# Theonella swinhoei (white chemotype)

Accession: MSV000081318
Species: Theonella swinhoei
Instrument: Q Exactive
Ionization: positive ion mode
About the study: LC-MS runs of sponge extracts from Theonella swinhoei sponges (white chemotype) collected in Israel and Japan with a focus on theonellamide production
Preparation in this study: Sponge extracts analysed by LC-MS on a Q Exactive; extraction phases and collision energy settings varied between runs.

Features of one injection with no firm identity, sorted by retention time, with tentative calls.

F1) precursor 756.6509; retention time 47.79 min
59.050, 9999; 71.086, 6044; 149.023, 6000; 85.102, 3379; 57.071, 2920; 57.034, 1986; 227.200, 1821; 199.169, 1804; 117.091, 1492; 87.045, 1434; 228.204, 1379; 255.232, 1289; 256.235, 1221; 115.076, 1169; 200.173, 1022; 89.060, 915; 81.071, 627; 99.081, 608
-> By mass alone: 117.091 C6H13O2+, 115.076 C6H11O2+, 99.081 C6H11O+, 89.060 C4H9O2+, 87.045 C4H7O2+, 85.102 C6H13+, 81.071 C6H9+, 71.086 C5H11+, 59.050 C3H7O+, 57.071 C4H9+, 57.034 C3H5O+. Formula: undetermined. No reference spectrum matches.

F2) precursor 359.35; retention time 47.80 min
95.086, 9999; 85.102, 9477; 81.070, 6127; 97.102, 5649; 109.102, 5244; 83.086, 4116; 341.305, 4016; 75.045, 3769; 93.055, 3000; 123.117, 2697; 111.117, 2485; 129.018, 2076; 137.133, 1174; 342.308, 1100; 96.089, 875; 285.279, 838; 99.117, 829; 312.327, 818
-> By mass alone: 137.133 C10H17+, 123.117 C9H15+, 111.117 C8H15+, 109.102 C8H13+, 99.117 C7H15+, 97.102 C7H13+, 95.086 C7H11+, 93.055 C3H9O3+, 85.102 C6H13+, 83.086 C6H11+, 81.070 C6H9+, 75.045 C3H7O2+. Formula: undetermined. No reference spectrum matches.

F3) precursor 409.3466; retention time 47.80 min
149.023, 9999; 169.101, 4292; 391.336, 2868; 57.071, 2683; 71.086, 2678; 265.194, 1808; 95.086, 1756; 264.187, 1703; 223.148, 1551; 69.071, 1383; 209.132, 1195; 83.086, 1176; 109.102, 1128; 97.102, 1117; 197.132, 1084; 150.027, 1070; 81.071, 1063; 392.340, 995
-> By mass alone: 169.101 C13H13+, 109.102 C8H13+, 97.102 C7H13+, 95.086 C7H11+, 83.086 C6H11+, 81.071 C6H9+, 71.086 C5H11+, 69.071 C5H9+, 57.071 C4H9+. Formula: undetermined. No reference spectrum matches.

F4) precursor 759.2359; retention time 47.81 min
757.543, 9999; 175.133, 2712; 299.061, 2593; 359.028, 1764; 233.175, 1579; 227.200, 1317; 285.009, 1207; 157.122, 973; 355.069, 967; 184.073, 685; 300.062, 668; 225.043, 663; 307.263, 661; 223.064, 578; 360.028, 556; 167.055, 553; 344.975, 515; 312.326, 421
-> Likely siloxane background ion. A better scan would help confirm this. Confidence 0.93.

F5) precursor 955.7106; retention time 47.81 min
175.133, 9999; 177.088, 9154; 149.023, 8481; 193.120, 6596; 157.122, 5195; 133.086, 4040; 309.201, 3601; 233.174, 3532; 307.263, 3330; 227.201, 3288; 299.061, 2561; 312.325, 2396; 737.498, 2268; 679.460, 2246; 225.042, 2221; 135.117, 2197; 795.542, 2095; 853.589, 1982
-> By mass alone: 135.117 C10H15+. Formula: undetermined. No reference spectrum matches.

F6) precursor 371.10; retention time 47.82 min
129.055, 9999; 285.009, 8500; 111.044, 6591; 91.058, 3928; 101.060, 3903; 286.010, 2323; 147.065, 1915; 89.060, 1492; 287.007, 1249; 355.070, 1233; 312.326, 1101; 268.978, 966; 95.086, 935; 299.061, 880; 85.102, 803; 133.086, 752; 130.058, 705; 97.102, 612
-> By mass alone: 111.044 C6H7O2+, 101.060 C5H9O2+, 97.102 C7H13+, 95.086 C7H11+, 89.060 C4H9O2+, 85.102 C6H13+. Formula: undetermined. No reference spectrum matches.

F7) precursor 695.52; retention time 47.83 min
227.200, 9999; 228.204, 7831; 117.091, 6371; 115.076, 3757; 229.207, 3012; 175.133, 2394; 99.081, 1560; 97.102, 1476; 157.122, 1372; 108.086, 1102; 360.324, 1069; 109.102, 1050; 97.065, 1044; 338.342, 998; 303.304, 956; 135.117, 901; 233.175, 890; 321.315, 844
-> By mass alone: 135.117 C10H15+, 117.091 C6H13O2+, 115.076 C6H11O2+, 109.102 C8H13+, 99.081 C6H11O+, 97.102 C7H13+, 97.065 C6H9O+. Formula: undetermined. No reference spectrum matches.

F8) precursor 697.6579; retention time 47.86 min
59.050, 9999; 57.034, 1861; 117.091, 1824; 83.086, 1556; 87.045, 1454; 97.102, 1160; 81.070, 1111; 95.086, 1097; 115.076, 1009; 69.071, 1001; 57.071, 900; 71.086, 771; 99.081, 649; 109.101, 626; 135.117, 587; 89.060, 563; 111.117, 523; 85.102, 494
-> By mass alone: 135.117 C10H15+, 117.091 C6H13O2+, 115.076 C6H11O2+, 111.117 C8H15+, 109.101 C8H13+, 99.081 C6H11O+, 97.102 C7H13+, 95.086 C7H11+, 89.060 C4H9O2+, 87.045 C4H7O2+, 83.086 C6H11+, 81.070 C6H9+, 71.086 C5H11+, 69.071 C5H9+, 59.050 C3H7O+, 57.071 C4H9+, 57.034 C3H5O+. Formula: undetermined. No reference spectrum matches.

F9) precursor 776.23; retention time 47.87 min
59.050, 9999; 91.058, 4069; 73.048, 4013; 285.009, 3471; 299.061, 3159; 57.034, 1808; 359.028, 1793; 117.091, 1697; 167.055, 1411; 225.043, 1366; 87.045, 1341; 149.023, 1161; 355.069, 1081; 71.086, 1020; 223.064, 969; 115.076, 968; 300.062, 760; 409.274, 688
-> Likely siloxane background ion. Confidence 0.95.

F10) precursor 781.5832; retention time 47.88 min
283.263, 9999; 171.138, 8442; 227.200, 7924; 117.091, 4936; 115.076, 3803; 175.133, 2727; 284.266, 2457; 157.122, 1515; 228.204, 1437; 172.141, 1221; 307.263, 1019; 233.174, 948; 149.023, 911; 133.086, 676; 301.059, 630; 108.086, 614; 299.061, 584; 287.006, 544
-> By mass alone: 117.091 C6H13O2+, 115.076 C6H11O2+. Formula: undetermined. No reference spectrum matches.

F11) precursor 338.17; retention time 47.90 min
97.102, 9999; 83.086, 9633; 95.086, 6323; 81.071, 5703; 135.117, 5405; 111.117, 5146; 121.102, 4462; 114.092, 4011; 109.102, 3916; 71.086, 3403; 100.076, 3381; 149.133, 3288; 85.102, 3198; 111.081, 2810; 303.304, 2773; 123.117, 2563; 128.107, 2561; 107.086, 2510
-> By mass alone: 149.133 C11H17+, 135.117 C10H15+, 123.117 C9H15+, 121.102 C9H13+, 114.092 C6H12NO+, 111.117 C8H15+, 111.081 C7H11O+, 109.102 C8H13+, 107.086 C8H11+, 100.076 C5H10NO+, 97.102 C7H13+, 95.086 C7H11+, 85.102 C6H13+, 83.086 C6H11+, 81.071 C6H9+, 71.086 C5H11+. Formula: undetermined. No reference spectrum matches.

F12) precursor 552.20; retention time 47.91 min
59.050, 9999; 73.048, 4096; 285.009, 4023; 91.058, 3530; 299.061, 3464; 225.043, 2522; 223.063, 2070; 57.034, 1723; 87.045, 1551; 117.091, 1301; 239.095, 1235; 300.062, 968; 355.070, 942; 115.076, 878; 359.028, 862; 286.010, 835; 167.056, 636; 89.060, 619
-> By mass alone: 117.091 C6H13O2+, 115.076 C6H11O2+, 89.060 C4H9O2+, 87.045 C4H7O2+, 59.050 C3H7O+, 57.034 C3H5O+. Formula: undetermined. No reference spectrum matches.

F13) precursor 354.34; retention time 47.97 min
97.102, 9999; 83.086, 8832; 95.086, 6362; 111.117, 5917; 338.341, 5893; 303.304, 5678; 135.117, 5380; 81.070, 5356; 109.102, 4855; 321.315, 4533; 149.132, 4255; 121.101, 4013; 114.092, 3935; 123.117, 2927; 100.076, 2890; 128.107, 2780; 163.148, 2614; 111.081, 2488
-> By mass alone: 149.132 C11H17+, 135.117 C10H15+, 123.117 C9H15+, 121.101 C9H13+, 114.092 C6H12NO+, 111.117 C8H15+, 111.081 C7H11O+, 109.102 C8H13+, 100.076 C5H10NO+, 97.102 C7H13+, 95.086 C7H11+, 83.086 C6H11+, 81.070 C6H9+. Formula: undetermined. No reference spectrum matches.

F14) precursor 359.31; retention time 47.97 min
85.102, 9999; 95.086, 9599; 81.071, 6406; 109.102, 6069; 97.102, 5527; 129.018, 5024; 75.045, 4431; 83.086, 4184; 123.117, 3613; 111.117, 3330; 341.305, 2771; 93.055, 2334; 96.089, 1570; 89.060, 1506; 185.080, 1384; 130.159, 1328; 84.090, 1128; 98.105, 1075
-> By mass alone: 130.159 C8H20N+, 123.117 C9H15+, 111.117 C8H15+, 109.102 C8H13+, 97.102 C7H13+, 95.086 C7H11+, 93.055 C3H9O3+, 89.060 C4H9O2+, 85.102 C6H13+, 83.086 C6H11+, 81.071 C6H9+, 75.045 C3H7O2+. Formula: undetermined. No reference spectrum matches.

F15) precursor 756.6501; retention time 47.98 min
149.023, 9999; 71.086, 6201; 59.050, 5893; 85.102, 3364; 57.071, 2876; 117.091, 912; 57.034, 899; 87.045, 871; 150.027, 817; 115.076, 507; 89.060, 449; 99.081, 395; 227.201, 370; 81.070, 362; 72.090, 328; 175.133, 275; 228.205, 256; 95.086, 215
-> By mass alone: 117.091 C6H13O2+, 115.076 C6H11O2+, 87.045 C4H7O2+, 85.102 C6H13+, 71.086 C5H11+, 59.050 C3H7O+, 57.071 C4H9+, 57.034 C3H5O+. Formula: undetermined. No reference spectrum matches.

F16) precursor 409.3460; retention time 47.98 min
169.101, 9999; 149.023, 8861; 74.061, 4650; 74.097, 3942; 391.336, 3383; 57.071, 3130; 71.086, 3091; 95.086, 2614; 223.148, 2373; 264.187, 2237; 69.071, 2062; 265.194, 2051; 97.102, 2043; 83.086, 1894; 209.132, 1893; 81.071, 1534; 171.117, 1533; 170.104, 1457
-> By mass alone: 171.117 C13H15+, 169.101 C13H13+, 97.102 C7H13+, 95.086 C7H11+, 83.086 C6H11+, 81.071 C6H9+, 74.097 C4H12N+, 74.061 C3H8NO+, 71.086 C5H11+, 69.071 C5H9+, 57.071 C4H9+. Formula: undetermined. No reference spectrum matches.

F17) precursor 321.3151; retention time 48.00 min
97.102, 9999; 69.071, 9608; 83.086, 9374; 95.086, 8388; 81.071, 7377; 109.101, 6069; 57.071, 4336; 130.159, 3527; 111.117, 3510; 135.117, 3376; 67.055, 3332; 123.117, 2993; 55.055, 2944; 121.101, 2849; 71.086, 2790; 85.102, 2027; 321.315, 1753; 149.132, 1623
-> By mass alone: 135.117 C10H15+, 123.117 C9H15+, 121.101 C9H13+, 111.117 C8H15+, 109.101 C8H13+, 97.102 C7H13+, 95.086 C7H11+, 85.102 C6H13+, 83.086 C6H11+, 81.071 C6H9+, 71.086 C5H11+, 69.071 C5H9+, 67.055 C5H7+, 57.071 C4H9+, 55.055 C4H7+. Formula: undetermined. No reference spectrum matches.

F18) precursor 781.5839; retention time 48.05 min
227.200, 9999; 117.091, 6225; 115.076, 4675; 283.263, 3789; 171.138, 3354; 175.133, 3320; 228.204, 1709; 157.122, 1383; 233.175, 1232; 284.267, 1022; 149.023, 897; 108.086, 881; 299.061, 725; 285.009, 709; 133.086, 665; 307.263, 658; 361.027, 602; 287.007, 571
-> By mass alone: 117.091 C6H13O2+, 115.076 C6H11O2+. Formula: undetermined. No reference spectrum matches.

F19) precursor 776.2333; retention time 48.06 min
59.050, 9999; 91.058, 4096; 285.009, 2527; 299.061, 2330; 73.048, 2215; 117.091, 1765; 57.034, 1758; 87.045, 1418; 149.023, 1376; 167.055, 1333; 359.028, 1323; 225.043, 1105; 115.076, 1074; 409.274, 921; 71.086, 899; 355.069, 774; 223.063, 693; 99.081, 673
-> Likely siloxane background ion. Confidence 0.95.

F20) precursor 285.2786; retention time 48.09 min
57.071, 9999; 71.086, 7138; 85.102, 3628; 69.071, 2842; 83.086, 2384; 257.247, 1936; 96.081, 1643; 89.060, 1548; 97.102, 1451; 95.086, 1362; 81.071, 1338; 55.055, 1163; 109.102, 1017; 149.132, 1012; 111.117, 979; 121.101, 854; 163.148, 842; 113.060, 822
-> By mass alone: 111.117 C8H15+, 97.102 C7H13+, 89.060 C4H9O2+, 85.102 C6H13+, 83.086 C6H11+, 81.071 C6H9+, 71.086 C5H11+, 69.071 C5H9+, 57.071 C4H9+, 55.055 C4H7+. Formula: undetermined. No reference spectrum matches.

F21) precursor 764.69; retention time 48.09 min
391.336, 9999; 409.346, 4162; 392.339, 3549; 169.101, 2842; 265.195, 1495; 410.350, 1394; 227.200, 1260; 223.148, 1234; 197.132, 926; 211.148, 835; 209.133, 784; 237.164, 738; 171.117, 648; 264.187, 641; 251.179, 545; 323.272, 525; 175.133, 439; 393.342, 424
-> By mass alone: 171.117 C13H15+, 169.101 C13H13+. Formula: undetermined. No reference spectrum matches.

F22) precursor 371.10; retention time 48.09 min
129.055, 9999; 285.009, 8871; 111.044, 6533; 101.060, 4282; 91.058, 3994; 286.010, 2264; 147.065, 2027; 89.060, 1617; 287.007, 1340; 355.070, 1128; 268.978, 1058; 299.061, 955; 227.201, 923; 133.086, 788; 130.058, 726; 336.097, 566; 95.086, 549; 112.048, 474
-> By mass alone: 111.044 C6H7O2+, 101.060 C5H9O2+, 95.086 C7H11+, 89.060 C4H9O2+. Formula: undetermined. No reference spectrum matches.

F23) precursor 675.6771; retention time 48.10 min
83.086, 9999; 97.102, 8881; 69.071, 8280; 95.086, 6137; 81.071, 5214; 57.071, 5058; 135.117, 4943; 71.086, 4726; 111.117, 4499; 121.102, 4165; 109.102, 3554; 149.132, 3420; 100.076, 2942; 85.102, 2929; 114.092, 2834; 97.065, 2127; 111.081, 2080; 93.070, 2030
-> By mass alone: 135.117 C10H15+, 121.102 C9H13+, 114.092 C6H12NO+, 111.117 C8H15+, 111.081 C7H11O+, 109.102 C8H13+, 100.076 C5H10NO+, 97.102 C7H13+, 97.065 C6H9O+, 95.086 C7H11+, 93.070 C7H9+, 85.102 C6H13+, 83.086 C6H11+, 81.071 C6H9+, 71.086 C5H11+, 69.071 C5H9+, 57.071 C4H9+. Formula: undetermined. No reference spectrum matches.

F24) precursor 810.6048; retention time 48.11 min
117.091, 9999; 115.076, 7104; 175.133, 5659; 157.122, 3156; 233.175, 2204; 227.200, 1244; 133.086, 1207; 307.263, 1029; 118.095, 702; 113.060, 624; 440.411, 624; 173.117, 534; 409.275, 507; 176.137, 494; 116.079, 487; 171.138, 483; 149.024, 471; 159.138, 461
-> By mass alone: 117.091 C6H13O2+, 115.076 C6H11O2+, 113.060 C6H9O2+. Formula: undetermined. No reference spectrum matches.

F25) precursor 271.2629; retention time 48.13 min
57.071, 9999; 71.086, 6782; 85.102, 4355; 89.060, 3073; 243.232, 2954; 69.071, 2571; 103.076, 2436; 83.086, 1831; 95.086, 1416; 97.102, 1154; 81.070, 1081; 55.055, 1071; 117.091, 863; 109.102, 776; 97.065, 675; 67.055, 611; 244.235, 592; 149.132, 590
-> By mass alone: 117.091 C6H13O2+, 103.076 C5H11O2+, 97.102 C7H13+, 89.060 C4H9O2+, 85.102 C6H13+, 83.086 C6H11+, 71.086 C5H11+, 69.071 C5H9+, 67.055 C5H7+, 57.071 C4H9+, 55.055 C4H7+. Formula: undetermined. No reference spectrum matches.
